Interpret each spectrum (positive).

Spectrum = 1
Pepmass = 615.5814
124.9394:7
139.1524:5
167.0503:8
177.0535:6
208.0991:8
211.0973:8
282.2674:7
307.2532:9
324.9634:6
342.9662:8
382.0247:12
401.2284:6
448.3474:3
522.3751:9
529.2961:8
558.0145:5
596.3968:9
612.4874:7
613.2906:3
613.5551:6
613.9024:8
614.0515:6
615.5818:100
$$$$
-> Composition C38H76N2NaO2+; not identified further. This ion alone may not settle the call. tR 574 s.

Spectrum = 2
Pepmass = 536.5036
148.1223:5
172.8606:4
201.1310:6
204.9173:7
217.0936:5
233.2296:8
250.2489:20
252.0517:5
256.2683:11
262.2552:100 = C18H32N+
263.2571:49
274.8073:5
280.2637:34 = C18H34NO+
280.8705:6
281.2704:5
282.2754:15
289.7921:5
307.7992:7
318.7957:16
327.1525:5
336.8123:8
353.3261:5
363.7924:21
381.8004:7
408.7852:6
424.7884:5
426.8099:6
453.7792:5
$$$$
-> Tentatively the lipid Cer 34:2;O2 (C34H65NO3, [M+H]+). tR 575 s.

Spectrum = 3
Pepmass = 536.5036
95.0753:3
95.0882:3
105.0685:2
119.0891:3
161.1229:2
163.1487:4
173.1164:2
250.2510:4 = C17H32N+
251.2560:5
256.2607:6
262.2086:4
262.2535:100 = C18H32N+
263.2545:21
274.8022:3
280.2616:19 = C18H34NO+
281.2648:5
282.2924:3
299.0613:2
309.0786:2
319.7882:3
355.0718:3
363.7842:3
406.7873:3
408.7832:4
409.7979:3
426.8008:5
427.8043:2
453.7787:5
$$$$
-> Ion C34H66NO3+, likely [M+H]+ of C34H65NO3; structure open. A better scan would help confirm this. tR 576 s.

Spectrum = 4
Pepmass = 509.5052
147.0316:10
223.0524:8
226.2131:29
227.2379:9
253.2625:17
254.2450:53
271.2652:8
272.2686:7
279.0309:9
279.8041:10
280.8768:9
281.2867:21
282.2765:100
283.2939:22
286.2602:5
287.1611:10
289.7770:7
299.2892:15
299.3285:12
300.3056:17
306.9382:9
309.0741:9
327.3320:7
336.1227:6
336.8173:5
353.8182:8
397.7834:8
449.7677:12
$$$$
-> Composition C32H65N2O2+; not identified further. A better scan would help confirm this. Some main peaks are unassigned, so the spectrum may be mixed. tR 582 s.

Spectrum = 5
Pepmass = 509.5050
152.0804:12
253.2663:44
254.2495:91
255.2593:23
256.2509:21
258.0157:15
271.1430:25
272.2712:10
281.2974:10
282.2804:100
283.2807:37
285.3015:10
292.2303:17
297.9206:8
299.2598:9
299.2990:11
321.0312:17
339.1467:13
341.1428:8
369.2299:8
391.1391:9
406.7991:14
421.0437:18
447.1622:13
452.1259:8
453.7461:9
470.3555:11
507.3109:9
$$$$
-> Composition C32H65N2O2+; not identified further. A better scan would help confirm this. tR 583 s.

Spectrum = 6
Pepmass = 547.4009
125.9981:3
174.9763:6
192.1871:6
193.0125:85 = C9H5O5+
194.0153:7
211.2265:2
217.1057:5 = C10H17O5+
217.8785:2
277.1277:5
291.1284:4
292.0748:4
305.1367:100 = C17H21O5+
306.1430:24
309.1727:4
311.1350:6
318.7907:8
323.1432:4
336.2897:5
381.1128:4
445.7334:4
460.2871:6
463.9356:4
471.7903:3
493.9586:4
494.0138:4
501.2631:3
$$$$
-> Ion C33H55O6+, likely [M+H]+ of C33H54O6; structure open. tR 592 s.
Possible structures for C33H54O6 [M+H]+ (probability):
- Tris(2-ethylhexyl)trimellitate, CCCCC(CC)COC(=O)c1ccc(C(=O)OCC(CC)CCCC)c(C(=O)OCC(CC)CCCC)c1 (27%)
- trioctyl benzene-1,2,4-tricarboxylate, CCCCCCCCOC(=O)c1ccc(C(=O)OCCCCCCCC)c(C(=O)OCCCCCCCC)c1 (19%)
- tris(6-methylheptyl) benzene-1,2,4-tricarboxylate, CC(C)CCCCCOC(=O)c1ccc(C(=O)OCCCCCC(C)C)c(C(=O)OCCCCCC(C)C)c1 (5%)
- trioctan-2-yl benzene-1,2,4-tricarboxylate, CCCCCCC(C)OC(=O)c1ccc(C(=O)OC(C)CCCCCC)c(C(=O)OC(C)CCCCCC)c1 (4%)
- none of these (45%)

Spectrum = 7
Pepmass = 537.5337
115.9578:2
229.0025:2
281.2954:17 = C18H37N2+
282.2797:100 = C18H36NO+
283.2858:14
285.8506:2
299.3033:16
300.3055:4
336.8084:3
363.7834:2
378.8165:2
455.0184:2
$$$$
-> [M+H]+ of C34H68N2O2; a weak lead is N-[2-(hexadecanoylamino)ethyl]hexadecanamide, CCCCCCCCCCCCCCCC(=O)NCCNC(=O)CCCCCCCCCCCCCCC or something close to it. Likely class: Fatty Acyls. A better scan would help confirm this. tR 625 s.
Possible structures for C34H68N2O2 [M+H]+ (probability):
- N-[2-(hexadecanoylamino)ethyl]hexadecanamide, CCCCCCCCCCCCCCCC(=O)NCCNC(=O)CCCCCCCCCCCCCCC (59%)
- none of these (41%)

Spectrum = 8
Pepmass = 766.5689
129.9893:7
134.0185:6
166.0671:12
184.0741:100 = C5H15NO4P+
245.0733:7
286.1368:6
305.0362:10
309.1017:9
328.9544:12
336.9627:4
339.2979:10
356.9033:7
356.9467:5
415.6902:6
451.0114:7
480.2340:7
480.9873:7
491.9017:6
507.0044:9
509.0055:7
522.9079:7
534.9548:8
563.5408:7 = C37H71O3+
597.2714:5
641.4787:5
709.5181:7 = C41H74O7P+
763.4708:5
766.5659:7
$$$$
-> Best ion formula, uncertain: C44H81NO7P+. tR 644 s.

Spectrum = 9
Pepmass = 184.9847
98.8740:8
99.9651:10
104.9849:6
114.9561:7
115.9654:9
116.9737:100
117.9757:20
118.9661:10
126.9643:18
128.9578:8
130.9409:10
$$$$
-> Reads as inorganic or metal-containing ion. tR 653 s.

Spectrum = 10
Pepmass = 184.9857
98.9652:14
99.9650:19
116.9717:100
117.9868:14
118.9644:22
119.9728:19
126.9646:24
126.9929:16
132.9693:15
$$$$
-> Reads as inorganic or metal-containing ion. tR 660 s.

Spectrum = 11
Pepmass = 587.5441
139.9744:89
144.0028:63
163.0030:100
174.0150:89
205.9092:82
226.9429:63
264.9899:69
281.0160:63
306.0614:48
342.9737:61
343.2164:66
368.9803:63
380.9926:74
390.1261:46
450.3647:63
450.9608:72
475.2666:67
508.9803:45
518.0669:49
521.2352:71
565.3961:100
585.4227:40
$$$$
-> Best ion formula, uncertain: C36H72N2NaO2+. This ion alone may not settle the call. tR 684 s.

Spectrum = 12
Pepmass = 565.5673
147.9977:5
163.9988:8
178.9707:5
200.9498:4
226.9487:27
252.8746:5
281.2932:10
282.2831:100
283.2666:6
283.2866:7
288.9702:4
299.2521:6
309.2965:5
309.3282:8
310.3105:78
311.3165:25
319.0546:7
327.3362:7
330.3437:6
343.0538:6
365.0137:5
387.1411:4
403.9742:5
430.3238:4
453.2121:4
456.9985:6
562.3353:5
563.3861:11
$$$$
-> Composition C36H73N2O2+; not identified further. A better scan would help confirm this. Some main peaks are unassigned, so the spectrum may be mixed. tR 688 s.

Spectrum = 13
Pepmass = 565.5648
117.9548:6
153.9838:7
158.9602:5
164.9111:6
226.9579:11
281.2896:6
282.2782:100 = C18H36NO+
283.2785:17
284.2886:9
299.3041:24 = C18H39N2O+
300.3014:10
309.3257:7 = C20H41N2+
310.3135:80
311.3110:10
323.9911:8
327.3346:6 = C20H43N2O+
328.3232:11 = C20H42NO2+
342.8100:7
359.1651:8
427.0119:10
429.0307:5
433.3597:5
483.7940:6
496.9889:6
516.2891:7
528.0090:8
562.3661:6
562.4091:7
$$$$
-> Best ion formula, uncertain: C36H73N2O2+. tR 690 s.
Possible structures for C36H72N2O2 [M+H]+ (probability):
- N-[2-(hexadecanoylamino)ethyl]octadecanamide, CCCCCCCCCCCCCCCCCC(=O)NCCNC(=O)CCCCCCCCCCCCCCC (21%)
- N-[4-(hexadecanoylamino)butyl]hexadecanamide, CCCCCCCCCCCCCCCC(=O)NCCCCNC(=O)CCCCCCCCCCCCCCC (5%)
- none of these (74%)

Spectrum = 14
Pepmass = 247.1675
96.0640:5
109.0684:5
124.0872:100 = C6H10N3+
125.0882:6
148.0874:26 = C8H10N3+
149.0906:4
165.0964:5
165.1135:14 = C8H13N4+
176.0799:3
187.1199:4
188.1238:7
189.1244:6
190.1646:5
228.1902:2
245.1995:8
$$$$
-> Composition C12H19N6+; not identified further. A better scan would help confirm this. tR 737 s.

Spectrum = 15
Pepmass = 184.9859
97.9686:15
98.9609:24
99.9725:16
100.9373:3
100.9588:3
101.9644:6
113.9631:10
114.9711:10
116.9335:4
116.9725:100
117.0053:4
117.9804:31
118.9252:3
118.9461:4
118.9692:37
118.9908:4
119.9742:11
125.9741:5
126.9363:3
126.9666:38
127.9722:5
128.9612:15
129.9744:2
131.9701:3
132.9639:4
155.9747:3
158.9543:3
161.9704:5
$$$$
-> Reads as inorganic or metal-containing ion. tR 743 s.

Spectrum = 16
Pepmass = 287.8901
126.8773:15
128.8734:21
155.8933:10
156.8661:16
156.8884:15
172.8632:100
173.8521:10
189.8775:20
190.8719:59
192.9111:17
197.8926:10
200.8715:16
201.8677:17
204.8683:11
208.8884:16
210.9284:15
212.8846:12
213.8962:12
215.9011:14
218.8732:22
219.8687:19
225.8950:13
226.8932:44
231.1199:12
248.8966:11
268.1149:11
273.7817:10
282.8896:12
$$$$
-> Best ion formula, uncertain: C4H5Cl2KNO5S+. A better scan would help confirm this. Some main peaks are unassigned, so the spectrum may be mixed. tR 750 s.

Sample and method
Sample origin: Oculina patagonica
Acquired on: maXis
This injection: method: C18 reversed phase, ESI positive, maXis Q-TOF; material: coral tissue; treatment: vibrio coculture in membrane; setting: 28 °C
Title: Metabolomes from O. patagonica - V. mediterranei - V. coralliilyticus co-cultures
Tags: Coral, vibrio, Coral bleaching
